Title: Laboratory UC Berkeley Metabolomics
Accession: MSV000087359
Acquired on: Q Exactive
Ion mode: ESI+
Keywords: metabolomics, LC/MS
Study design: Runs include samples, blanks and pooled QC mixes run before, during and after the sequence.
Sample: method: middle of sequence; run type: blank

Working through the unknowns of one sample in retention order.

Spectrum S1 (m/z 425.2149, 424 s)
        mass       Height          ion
     57.0703           17      C4H9+
     71.0858           19     C5H11+
     89.0597          100    C4H9O2+
     91.8885           13
    123.0418           14  C5H8NaO2+
    133.0862           57   C6H13O3+
    239.1485           18  C10H23O6+
    281.1367           12 C13H22NaO5+
    365.1935           26 C18H30NaO6+ (loss of C2H4O2)
    425.2148           54 C20H34NaO8+ precursor
Which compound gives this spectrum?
Best ion formula, uncertain: C20H34NaO8+.

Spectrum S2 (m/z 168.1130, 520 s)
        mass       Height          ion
     59.0608           23    C2H7N2+
     71.0607           24 C3H7N2+ (loss of C5H7NO)
    109.0762           84 C6H9N2+ (loss of C2H5NO)
    124.0872           65 C6H10N3+ (loss of C2H4O)
    125.0711           22 C6H9N2O+ (loss of C2H5N)
    125.0824           30
    125.0904          100
    126.0779           36
    150.1028           18 C8H12N3+ (loss of H2O)
    168.1138           36 C8H14N3O+ precursor
What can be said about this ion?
C8H14N3O+; most likely C8H13N3O as [M+H]+. No structure assigned.

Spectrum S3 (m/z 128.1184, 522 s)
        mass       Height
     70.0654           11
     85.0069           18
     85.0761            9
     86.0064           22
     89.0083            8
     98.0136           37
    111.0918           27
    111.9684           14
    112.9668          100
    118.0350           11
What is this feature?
Best ion formula, uncertain: C6H14N3+. Some main peaks are unassigned, so the spectrum may be mixed.
